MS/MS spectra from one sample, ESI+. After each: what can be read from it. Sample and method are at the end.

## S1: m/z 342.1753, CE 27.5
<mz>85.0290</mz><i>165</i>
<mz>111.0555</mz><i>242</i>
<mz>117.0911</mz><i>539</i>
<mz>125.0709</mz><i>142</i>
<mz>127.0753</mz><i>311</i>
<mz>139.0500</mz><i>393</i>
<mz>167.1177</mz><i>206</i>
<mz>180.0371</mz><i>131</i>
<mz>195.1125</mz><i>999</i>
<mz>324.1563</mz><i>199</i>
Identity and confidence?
By mass alone: 167.1177 C9H15N2O+, 139.0500 C6H7N2O2+, 127.0753 C7H11O2+, 125.0709 C6H9N2O+, 117.0911 C6H13O2+, 111.0555 C5H7N2O+, 85.0290 C4H5O2+. No formula scored well. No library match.

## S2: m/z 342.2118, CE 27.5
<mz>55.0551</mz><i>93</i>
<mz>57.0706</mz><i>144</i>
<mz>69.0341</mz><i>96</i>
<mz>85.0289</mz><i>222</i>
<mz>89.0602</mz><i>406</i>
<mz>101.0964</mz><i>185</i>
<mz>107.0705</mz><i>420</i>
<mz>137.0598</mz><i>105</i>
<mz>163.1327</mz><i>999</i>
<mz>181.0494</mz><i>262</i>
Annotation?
Likely CCCCOCCOCCOC1OC(CO)C(O)C(O)C1O or a close isomer (C14H28O8, [M+NH4]+). Likely class: Organooxygen compounds. (p = 0.70).
Ranked candidates for C14H28O8 [M+NH4]+: CCCCOCCOCCOC1OC(CO)C(O)C(O)C1O 70% | none of these 30%
Fragment ions: 55.0551: C4H7+ | 57.0706: C4H9+ | 69.0341: C4H5O+ | 85.0289: C4H5O2+ | 89.0602: C4H9O2+ | 101.0964: C6H13O+ | 107.0705: C4H11O3+ | 137.0598: C8H9O2+ | 163.1327: C8H19O3+ | 181.0494: C9H9O4+

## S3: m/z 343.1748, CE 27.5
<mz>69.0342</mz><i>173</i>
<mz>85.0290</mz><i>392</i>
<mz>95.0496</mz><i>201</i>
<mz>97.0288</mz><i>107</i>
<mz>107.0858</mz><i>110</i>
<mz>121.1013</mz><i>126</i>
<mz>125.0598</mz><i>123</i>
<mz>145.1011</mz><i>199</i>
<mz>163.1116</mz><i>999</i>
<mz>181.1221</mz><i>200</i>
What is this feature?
C17H27O7+; most likely C17H26O7 as [M+H]+. No structure assigned. (p = 0.75).
Ranked candidates for C17H26O7 [M+H]+: Jasmolone glucoside, CCC=CCC1=C(C)C(OC2OC(CO)C(O)C(O)C2O)CC1=O 13% | none of these 87%
Fragment ions: 69.0342: C4H5O+ | 85.0290: C4H5O2+ | 95.0496: C6H7O+ | 97.0288: C5H5O2+ | 107.0858: C8H11+ | 121.1013: C9H13+ | 125.0598: C7H9O2+ | 145.1011: C11H13+ | 163.1116: C11H15O+ | 181.1221: C11H17O2+

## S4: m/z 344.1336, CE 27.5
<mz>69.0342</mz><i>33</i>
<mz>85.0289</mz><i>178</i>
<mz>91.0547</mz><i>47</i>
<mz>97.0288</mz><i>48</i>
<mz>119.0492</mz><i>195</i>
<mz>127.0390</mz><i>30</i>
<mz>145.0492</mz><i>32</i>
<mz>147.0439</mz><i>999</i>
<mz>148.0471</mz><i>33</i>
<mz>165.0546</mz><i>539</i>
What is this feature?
Tentatively Coumaroyl Hexoside, O=C(C=Cc1ccc(O)cc1)OC1OC(CO)C(O)C(O)C1O or a related isomer (C15H18O8, [M+NH4]+). (p = 0.55).
Ranked candidates for C15H18O8 [M+NH4]+: Coumaroyl Hexoside, O=C(C=Cc1ccc(O)cc1)OC1OC(CO)C(O)C(O)C1O 55% | O=C(C=Cc1ccccc1O)OC1OC(CO)C(O)C(O)C1O 5% | O=C(C=Cc1ccc(O)cc1)OCC1OC(O)C(O)C(O)C1O 4% | O=C(O)C=Cc1ccc(OC2OC(CO)C(O)C(O)C2O)cc1 4% | none of these 32%
Fragment ions: 85.0289: C4H5O2+ | 91.0547: C7H7+ | 97.0288: C5H5O2+ | 119.0492: C8H7O+ | 147.0439: C9H7O2+ | 165.0546: C9H9O3+

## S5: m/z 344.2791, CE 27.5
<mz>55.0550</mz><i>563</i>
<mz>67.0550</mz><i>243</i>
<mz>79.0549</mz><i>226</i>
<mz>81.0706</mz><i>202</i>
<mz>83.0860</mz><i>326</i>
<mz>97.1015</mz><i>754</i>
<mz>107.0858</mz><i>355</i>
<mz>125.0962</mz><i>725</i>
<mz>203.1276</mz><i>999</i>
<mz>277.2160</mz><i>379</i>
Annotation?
C19H38NO4+; most likely C19H34O4 as [M+NH4]+. No structure assigned. (p = 0.88).
Fragment ions: 55.0550: C4H7+ | 67.0550: C5H7+ | 79.0549: C6H7+ | 81.0706: C6H9+ | 83.0860: C6H11+ | 97.1015: C7H13+ | 107.0858: C8H11+ | 125.0962: C8H13O+ | 203.1276: C10H19O4+ | 277.2160: C18H29O2+ loss of CH9NO2

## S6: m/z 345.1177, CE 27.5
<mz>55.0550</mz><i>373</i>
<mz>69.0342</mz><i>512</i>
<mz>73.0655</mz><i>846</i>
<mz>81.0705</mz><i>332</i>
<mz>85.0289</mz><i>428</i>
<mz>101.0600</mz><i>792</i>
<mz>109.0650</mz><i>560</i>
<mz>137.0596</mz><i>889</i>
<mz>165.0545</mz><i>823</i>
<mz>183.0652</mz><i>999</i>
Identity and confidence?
Mass differences fit C6H10O5 to 183.0652, C6H12O6 to 165.0545. By mass alone: 109.0650 C7H9O+, 101.0600 C5H9O2+, 85.0289 C4H5O2+. No formula scored well. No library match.

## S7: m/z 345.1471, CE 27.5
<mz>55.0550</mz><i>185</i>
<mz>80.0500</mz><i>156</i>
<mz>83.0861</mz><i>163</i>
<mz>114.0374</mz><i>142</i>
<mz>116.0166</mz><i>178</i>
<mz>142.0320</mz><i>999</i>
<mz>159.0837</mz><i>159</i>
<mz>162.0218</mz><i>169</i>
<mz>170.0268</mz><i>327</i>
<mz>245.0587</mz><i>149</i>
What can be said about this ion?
Ion formula probably C15H25N2O5S+. (p = 0.73).
Fragment ions: 55.0550: C4H7+ | 80.0500: C5H6N+ | 83.0861: C6H11+ | 114.0374: C5H8NS+ | 116.0166: C4H6NOS+ | 142.0320: C6H8NOS+ | 159.0837: C8H15OS+ | 162.0218: C5H8NO3S+ | 170.0268: C7H8NO2S+ | 245.0587: C9H13N2O4S+

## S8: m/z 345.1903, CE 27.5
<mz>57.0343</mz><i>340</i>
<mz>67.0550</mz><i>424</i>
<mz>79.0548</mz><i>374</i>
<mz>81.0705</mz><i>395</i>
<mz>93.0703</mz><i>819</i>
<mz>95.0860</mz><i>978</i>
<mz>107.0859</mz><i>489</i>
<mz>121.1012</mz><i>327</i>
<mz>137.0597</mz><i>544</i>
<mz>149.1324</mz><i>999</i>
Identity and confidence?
By mass alone: 149.1324 C11H17+, 121.1012 C9H13+, 107.0859 C8H11+, 95.0860 C7H11+, 93.0703 C7H9+, 79.0548 C6H7+. No formula scored well. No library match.

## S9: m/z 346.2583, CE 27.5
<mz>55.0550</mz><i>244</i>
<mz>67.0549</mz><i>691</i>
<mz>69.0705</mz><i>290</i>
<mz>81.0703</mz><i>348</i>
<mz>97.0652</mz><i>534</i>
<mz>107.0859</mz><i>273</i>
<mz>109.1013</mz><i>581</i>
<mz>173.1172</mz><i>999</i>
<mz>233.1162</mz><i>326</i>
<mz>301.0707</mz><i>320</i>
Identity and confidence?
C18H36NO5+; most likely C18H32O5 as [M+NH4]+. No structure assigned. (p = 0.82).
Fragment ions: 55.0550: C4H7+ | 67.0549: C5H7+ | 69.0705: C5H9+ | 81.0703: C6H9+ | 97.0652: C6H9O+ | 107.0859: C8H11+ | 109.1013: C8H13+ | 173.1172: C9H17O3+

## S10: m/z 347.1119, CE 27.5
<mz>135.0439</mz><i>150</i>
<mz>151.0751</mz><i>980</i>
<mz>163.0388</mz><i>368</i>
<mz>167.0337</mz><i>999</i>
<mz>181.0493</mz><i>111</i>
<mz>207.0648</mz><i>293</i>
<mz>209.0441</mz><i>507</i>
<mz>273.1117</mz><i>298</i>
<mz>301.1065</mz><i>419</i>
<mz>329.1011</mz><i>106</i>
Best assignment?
Tentatively COc1cc(O)c2c(c1)OC(c1ccc(OC)c(OC)c1)C(O)C2=O or a related isomer (C18H18O7, [M+H]+). (p = 0.51).
Ranked candidates for C18H18O7 [M+H]+: COc1cc(O)c2c(c1)OC(c1ccc(OC)c(OC)c1)C(O)C2=O 15% | none of these 85%
Fragment ions: 135.0439: C8H7O2+ | 151.0751: C9H11O2+ | 163.0388: C9H7O3+ | 167.0337: C8H7O4+ | 181.0493: C9H9O4+ | 207.0648: C11H11O4+ | 209.0441: C10H9O5+ | 273.1117: C16H17O4+ loss of C2H2O3 | 301.1065: C17H17O5+ loss of CH2O2 | 329.1011: C18H17O6+ loss of H2O

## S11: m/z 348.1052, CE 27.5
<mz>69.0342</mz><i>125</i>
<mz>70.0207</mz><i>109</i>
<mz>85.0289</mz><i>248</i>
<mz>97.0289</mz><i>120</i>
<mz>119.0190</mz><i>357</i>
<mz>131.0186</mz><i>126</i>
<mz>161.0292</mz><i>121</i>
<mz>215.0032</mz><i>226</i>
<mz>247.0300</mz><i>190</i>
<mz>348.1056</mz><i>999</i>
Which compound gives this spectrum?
By mass alone: 97.0289 C5H5O2+, 85.0289 C4H5O2+. No formula scored well. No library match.

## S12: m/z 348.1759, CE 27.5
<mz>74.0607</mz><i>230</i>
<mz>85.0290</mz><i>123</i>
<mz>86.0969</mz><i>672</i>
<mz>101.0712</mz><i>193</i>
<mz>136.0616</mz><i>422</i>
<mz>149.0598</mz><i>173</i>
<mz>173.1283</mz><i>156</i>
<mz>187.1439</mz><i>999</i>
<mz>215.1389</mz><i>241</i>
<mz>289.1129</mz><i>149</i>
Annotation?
Ion formula probably C14H26N3O7+. (p = 0.61).
Ranked candidates for C14H25N3O7 [M+H]+: Thr-Ile-Asp, CCC(C)C(NC(=O)C(N)C(C)O)C(=O)NC(CC(=O)O)C(=O)O 33% | Thr-Leu-Asp, CC(C)CC(NC(=O)C(N)C(C)O)C(=O)NC(CC(=O)O)C(=O)O 6% | none of these 61%
Fragment ions: 74.0607: C3H8NO+ | 85.0290: C4H5O2+ | 86.0969: C5H12N+ | 101.0712: C4H9N2O+ | 149.0598: C9H9O2+ | 173.1283: C8H17N2O2+ | 187.1439: C9H19N2O2+ | 215.1389: C10H19N2O3+

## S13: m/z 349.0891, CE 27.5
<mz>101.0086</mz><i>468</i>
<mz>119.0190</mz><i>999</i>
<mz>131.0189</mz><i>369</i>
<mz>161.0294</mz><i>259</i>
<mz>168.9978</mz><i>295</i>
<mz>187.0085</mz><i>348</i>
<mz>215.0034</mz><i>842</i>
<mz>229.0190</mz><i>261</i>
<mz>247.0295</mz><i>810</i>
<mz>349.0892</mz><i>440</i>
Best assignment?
No formula scored well. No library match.

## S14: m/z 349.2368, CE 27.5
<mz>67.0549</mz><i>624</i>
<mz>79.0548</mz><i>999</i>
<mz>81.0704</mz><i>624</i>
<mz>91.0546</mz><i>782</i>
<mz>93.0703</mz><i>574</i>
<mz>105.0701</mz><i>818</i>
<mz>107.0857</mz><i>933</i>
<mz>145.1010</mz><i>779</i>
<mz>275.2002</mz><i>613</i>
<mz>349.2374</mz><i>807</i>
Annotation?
A weak lead: MG 18:4;O, C21H34O5, [M+H-H2O]+. (p = 0.57).
Fragment ions: 67.0549: C5H7+ | 79.0548: C6H7+ | 81.0704: C6H9+ | 91.0546: C7H7+ | 93.0703: C7H9+ | 105.0701: C8H9+ | 107.0857: C8H11+ | 145.1010: C11H13+ | 275.2002: C18H27O2+ loss of C3H6O2 | 349.2374: C21H33O4+ (precursor)

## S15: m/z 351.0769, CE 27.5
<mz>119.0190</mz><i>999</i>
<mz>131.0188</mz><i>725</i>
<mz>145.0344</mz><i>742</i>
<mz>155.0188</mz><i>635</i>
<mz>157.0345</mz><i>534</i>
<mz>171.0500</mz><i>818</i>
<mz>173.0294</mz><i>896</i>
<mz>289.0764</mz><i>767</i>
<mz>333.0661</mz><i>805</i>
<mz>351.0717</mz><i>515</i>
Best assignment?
Mass differences fit H2O to 333.0661. No formula scored well. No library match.

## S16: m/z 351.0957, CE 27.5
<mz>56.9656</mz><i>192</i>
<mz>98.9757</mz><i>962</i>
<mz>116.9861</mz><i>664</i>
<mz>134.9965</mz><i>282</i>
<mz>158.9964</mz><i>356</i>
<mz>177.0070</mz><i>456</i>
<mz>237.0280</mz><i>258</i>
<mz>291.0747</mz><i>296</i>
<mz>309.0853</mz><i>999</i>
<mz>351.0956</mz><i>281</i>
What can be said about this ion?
Likely calcium adduct ion: CaC12H23O9+. (p = 0.72).

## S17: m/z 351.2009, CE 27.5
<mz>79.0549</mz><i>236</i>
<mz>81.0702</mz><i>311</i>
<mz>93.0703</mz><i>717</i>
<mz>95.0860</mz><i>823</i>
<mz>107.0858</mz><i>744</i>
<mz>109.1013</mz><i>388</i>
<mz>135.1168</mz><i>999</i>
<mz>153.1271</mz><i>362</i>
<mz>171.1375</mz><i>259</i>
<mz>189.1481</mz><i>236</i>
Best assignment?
Mass differences fit C6H10O5 to 189.1481, C6H12O6 to 171.1375. By mass alone: 153.1271 C10H17O+, 135.1168 C10H15+, 109.1013 C8H13+, 107.0858 C8H11+, 95.0860 C7H11+, 93.0703 C7H9+, 81.0702 C6H9+. No formula scored well. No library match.

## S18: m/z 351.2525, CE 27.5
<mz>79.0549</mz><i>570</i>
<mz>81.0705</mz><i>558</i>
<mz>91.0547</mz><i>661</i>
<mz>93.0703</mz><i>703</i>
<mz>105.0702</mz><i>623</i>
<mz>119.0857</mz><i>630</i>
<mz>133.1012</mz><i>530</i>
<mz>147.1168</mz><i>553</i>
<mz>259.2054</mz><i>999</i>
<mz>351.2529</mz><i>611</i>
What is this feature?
A weak lead: MG 18:4, C21H34O4, [M+H]+. (p = 0.69).
Fragment ions: 79.0549: C6H7+ | 81.0705: C6H9+ | 91.0547: C7H7+ | 93.0703: C7H9+ | 105.0702: C8H9+ | 119.0857: C9H11+ | 133.1012: C10H13+ | 147.1168: C11H15+ | 259.2054: C18H27O+ loss of C3H8O3 | 351.2529: C21H35O4+ (precursor)

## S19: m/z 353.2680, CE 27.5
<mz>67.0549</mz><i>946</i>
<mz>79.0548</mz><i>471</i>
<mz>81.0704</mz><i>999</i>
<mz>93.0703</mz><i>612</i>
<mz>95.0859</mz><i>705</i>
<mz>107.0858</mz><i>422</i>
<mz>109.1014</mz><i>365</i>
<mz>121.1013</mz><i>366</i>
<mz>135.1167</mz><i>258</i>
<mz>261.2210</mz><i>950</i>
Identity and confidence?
A weak lead: MG 18:3, C21H36O4, [M+H]+. (p = 0.57).
Fragment ions: 67.0549: C5H7+ | 79.0548: C6H7+ | 81.0704: C6H9+ | 93.0703: C7H9+ | 95.0859: C7H11+ | 107.0858: C8H11+ | 109.1014: C8H13+ | 121.1013: C9H13+ | 135.1167: C10H15+ | 261.2210: C18H29O+ loss of C3H8O3

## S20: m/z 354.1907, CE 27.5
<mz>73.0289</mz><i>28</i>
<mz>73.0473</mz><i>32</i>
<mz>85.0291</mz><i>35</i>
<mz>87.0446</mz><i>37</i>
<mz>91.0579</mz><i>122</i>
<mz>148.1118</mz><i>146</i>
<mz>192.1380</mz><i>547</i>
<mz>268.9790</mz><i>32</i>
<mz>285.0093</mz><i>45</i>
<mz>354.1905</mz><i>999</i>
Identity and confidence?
Ion formula probably C18H28NO6+. (p = 0.81).
Fragment ions: 73.0289: C3H5O2+ | 85.0291: C4H5O2+ | 87.0446: C4H7O2+ | 148.1118: C10H14N+ | 192.1380: C12H18NO+ | 354.1905: C18H28NO6+ (precursor)

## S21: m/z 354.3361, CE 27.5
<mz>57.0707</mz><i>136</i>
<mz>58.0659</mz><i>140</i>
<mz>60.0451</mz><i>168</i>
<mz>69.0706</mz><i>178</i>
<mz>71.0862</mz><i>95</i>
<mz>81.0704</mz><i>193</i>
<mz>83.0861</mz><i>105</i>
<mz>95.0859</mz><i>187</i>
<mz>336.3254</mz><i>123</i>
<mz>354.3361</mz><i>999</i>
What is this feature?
C22H44NO2+; most likely C22H43NO2 as [M+H]+. No structure assigned. (p = 0.75).
Fragment ions: 57.0707: C4H9+ | 58.0659: C3H8N+ | 60.0451: C2H6NO+ | 69.0706: C5H9+ | 71.0862: C5H11+ | 81.0704: C6H9+ | 83.0861: C6H11+ | 95.0859: C7H11+ | 336.3254: C22H42NO+ loss of H2O | 354.3361: C22H44NO2+ (precursor)

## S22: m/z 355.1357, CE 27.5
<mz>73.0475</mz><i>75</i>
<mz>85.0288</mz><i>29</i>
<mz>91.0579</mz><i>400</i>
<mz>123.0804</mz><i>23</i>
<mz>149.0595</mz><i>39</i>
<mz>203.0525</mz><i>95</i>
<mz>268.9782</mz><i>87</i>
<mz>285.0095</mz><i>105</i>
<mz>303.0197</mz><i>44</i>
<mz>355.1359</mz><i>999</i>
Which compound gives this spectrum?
By mass alone: 123.0804 C8H11O+, 85.0288 C4H5O2+. Formula candidates: C21H23O3S+, score 0.29. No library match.

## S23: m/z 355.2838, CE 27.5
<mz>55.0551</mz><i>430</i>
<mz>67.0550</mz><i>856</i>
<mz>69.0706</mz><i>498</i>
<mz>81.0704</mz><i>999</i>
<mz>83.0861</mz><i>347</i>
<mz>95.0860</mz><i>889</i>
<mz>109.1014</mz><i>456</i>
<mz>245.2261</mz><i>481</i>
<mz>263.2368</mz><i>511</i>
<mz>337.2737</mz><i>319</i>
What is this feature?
C21H39O4+; most likely C21H38O4 as [M+H]+. No structure assigned. (p = 0.97).
Fragment ions: 55.0551: C4H7+ | 67.0550: C5H7+ | 69.0706: C5H9+ | 81.0704: C6H9+ | 83.0861: C6H11+ | 95.0860: C7H11+ | 109.1014: C8H13+ | 245.2261: C18H29+ | 263.2368: C18H31O+ loss of C3H8O3 | 337.2737: C21H37O3+ loss of H2O

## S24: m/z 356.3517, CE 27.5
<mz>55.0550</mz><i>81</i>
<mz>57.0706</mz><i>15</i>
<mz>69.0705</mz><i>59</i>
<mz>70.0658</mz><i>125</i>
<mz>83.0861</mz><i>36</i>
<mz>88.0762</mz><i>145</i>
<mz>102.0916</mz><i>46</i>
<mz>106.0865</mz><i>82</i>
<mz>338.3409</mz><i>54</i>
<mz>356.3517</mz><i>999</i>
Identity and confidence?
Likely n-oleyldiethanolamine, CCCCCCCCC=CCCCCCCCCN(CCO)CCO or a close isomer (C22H45NO2, [M+H]+). (p = 0.72).
Ranked candidates for C22H45NO2 [M+H]+: n-oleyldiethanolamine, CCCCCCCCC=CCCCCCCCCN(CCO)CCO 72% | none of these 28%
Fragment ions: 55.0550: C4H7+ | 57.0706: C4H9+ | 69.0705: C5H9+ | 70.0658: C4H8N+ | 83.0861: C6H11+ | 88.0762: C4H10NO+ | 102.0916: C5H12NO+ | 106.0865: C4H12NO2+ | 338.3409: C22H44NO+ loss of H2O | 356.3517: C22H46NO2+ (precursor)

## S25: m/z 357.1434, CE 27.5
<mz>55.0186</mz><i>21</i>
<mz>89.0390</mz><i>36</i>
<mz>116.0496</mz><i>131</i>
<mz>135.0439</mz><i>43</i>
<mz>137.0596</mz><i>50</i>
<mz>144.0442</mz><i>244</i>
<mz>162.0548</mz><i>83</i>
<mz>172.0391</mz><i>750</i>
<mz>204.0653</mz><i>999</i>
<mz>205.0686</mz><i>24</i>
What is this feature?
C19H21N2O5+; most likely C19H20N2O5 as [M+H]+. No structure assigned. (p = 0.74).
Fragment ions: 116.0496: C8H6N+ | 135.0439: C8H7O2+ | 137.0596: C8H9O2+ | 144.0442: C9H6NO+ | 162.0548: C9H8NO2+ | 172.0391: C10H6NO2+ | 204.0653: C11H10NO3+

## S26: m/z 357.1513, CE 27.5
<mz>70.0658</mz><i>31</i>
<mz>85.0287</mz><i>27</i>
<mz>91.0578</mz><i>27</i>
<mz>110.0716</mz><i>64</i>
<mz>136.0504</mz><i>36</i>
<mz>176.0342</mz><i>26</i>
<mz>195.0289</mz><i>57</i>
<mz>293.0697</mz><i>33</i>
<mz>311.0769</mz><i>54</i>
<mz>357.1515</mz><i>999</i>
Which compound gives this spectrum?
By mass alone: 110.0716 C5H8N3+, 85.0287 C4H5O2+. Often a marker: 110.0716 (histidine immonium); isomers are possible. No formula scored well. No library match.

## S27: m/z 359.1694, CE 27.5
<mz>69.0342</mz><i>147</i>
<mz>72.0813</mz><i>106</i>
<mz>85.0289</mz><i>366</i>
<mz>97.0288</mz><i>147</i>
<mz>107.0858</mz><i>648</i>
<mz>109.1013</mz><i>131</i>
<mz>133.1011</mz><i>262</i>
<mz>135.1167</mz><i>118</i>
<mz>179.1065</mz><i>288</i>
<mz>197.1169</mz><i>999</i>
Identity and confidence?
Tentatively CC1(C)CC(OC2OC(CO)C(O)C(O)C2O)CC2(C)OC(=O)C=C12 or a related isomer (C17H26O8, [M+H]+). Likely class: Organooxygen compounds. (p = 0.59).
Ranked candidates for C17H26O8 [M+H]+: CC1(C)CC(OC2OC(CO)C(O)C(O)C2O)CC2(C)OC(=O)C=C12 59% | none of these 41%
Fragment ions: 69.0342: C4H5O+ | 85.0289: C4H5O2+ | 97.0288: C5H5O2+ | 107.0858: C8H11+ | 109.1013: C8H13+ | 133.1011: C10H13+ | 135.1167: C10H15+ | 179.1065: C11H15O2+ | 197.1169: C11H17O3+

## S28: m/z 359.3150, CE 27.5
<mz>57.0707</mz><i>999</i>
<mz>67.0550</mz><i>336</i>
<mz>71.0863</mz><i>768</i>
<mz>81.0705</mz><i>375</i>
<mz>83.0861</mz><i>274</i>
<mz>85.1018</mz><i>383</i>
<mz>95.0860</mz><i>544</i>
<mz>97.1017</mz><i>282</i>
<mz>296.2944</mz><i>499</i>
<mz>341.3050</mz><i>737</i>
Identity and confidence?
Likely the lipid MG 18:0 (C21H42O4, [M+H]+). (p = 0.74).
Fragment ions: 57.0707: C4H9+ | 67.0550: C5H7+ | 71.0863: C5H11+ | 81.0705: C6H9+ | 83.0861: C6H11+ | 85.1018: C6H13+ | 95.0860: C7H11+ | 97.1017: C7H13+ | 341.3050: C21H41O3+ loss of H2O

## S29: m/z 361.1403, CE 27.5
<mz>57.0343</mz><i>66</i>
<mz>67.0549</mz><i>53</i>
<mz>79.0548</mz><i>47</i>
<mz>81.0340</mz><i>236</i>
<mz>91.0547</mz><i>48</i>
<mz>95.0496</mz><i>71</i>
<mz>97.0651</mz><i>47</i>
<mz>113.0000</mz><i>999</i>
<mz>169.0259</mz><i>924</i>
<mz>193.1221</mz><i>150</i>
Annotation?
Ion formula probably C21H22NaO4+. (p = 0.68).
Fragment ions: 57.0343: C3H5O+ | 67.0549: C5H7+ | 79.0548: C6H7+ | 81.0340: C5H5O+ | 91.0547: C7H7+ | 95.0496: C6H7O+ | 97.0651: C6H9O+ | 169.0259: C9H6NaO2+ | 193.1221: C12H17O2+

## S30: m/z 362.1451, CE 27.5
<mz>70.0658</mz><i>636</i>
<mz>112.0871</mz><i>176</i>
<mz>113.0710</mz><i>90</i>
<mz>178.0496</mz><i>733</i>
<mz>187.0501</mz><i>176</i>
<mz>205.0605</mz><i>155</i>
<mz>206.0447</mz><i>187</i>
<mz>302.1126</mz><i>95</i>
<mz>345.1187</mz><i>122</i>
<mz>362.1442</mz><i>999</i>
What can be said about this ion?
C16H20N5O5+; most likely C16H19N5O5 as [M+H]+. No structure assigned. (p = 0.83).
Fragment ions: 70.0658: C4H8N+ | 112.0871: C5H10N3+ | 113.0710: C5H9N2O+ | 178.0496: C9H8NO3+ | 187.0501: C10H7N2O2+ | 205.0605: C10H9N2O3+ | 206.0447: C10H8NO4+ | 345.1187: C16H17N4O5+ loss of NH3 | 362.1442: C16H20N5O5+ (precursor)

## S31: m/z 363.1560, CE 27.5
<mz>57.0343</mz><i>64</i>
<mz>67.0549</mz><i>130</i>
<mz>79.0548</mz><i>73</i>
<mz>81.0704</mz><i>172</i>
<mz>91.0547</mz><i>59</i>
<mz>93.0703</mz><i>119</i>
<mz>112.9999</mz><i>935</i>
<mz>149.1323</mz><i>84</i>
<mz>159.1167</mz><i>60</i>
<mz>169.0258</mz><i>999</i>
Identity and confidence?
Formula candidates: C16H28O7P+, score 0.61; C21H24NaO4+, score 0.09. Top candidate: [M+H]+ of C16H27O7P. Assuming C16H28O7P+: fragments: 169.0258 C4H10O5P+, 159.1167 C12H15+, 149.1323 C11H17+, 112.9999 CH6O4P+, 93.0703 C7H9+, 91.0547 C7H7+, 81.0704 C6H9+, 79.0548 C6H7+, 67.0549 C5H7+, 57.0343 C3H5O+. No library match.

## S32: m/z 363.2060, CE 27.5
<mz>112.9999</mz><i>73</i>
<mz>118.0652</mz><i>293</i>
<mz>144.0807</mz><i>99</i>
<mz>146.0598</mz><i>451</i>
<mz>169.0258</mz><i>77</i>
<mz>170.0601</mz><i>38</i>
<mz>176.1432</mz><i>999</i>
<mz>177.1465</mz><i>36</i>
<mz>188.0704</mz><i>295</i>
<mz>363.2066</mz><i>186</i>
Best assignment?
Ion formula probably C23H27N2O2+. (p = 0.83).
Fragment ions: 118.0652: C8H8N+ | 144.0807: C10H10N+ | 146.0598: C9H8NO+ | 176.1432: C12H18N+ | 188.0704: C11H10NO2+ | 363.2066: C23H27N2O2+ (precursor)

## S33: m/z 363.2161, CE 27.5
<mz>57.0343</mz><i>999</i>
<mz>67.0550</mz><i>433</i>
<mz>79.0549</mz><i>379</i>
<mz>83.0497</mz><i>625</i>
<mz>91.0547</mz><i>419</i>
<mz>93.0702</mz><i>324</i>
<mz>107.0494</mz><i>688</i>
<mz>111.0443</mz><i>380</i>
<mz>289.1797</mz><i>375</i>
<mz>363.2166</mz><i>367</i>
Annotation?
By mass alone: 111.0443 C6H7O2+, 107.0494 C7H7O+, 93.0702 C7H9+, 91.0547 C7H7+, 83.0497 C5H7O+. Often a marker: 91.0547 (benzyl or tropylium); isomers are possible. No formula scored well. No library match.

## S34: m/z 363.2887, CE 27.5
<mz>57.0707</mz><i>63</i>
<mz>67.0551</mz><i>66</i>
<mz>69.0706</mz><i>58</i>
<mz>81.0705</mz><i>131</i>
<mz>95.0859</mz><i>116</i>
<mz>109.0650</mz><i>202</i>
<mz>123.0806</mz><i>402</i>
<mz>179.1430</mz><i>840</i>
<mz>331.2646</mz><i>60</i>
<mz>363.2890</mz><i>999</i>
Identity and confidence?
Tentatively methyl 11-(3,4-dimethyl-5-pentylfuran-2-yl)undec-10-enoate, CCCCCc1oc(C=CCCCCCCCCC(=O)OC)c(C)c1C or a related isomer (C23H38O3, [M+H]+). (p = 0.57).
Ranked candidates for C23H38O3 [M+H]+: methyl 11-(3,4-dimethyl-5-pentylfuran-2-yl)undec-10-enoate, CCCCCc1oc(C=CCCCCCCCCC(=O)OC)c(C)c1C 57% | none of these 43%
Fragment ions: 57.0707: C4H9+ | 67.0551: C5H7+ | 69.0706: C5H9+ | 81.0705: C6H9+ | 95.0859: C7H11+ | 109.0650: C7H9O+ | 123.0806: C8H11O+ | 179.1430: C12H19O+ | 363.2890: C23H39O3+ (precursor)

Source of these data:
Source given for the study: Catalpa ovata
Acquired on: Q Exactive
Title: Reference metabolome of Catalpa ovata, several tissues, redundant spectra removed
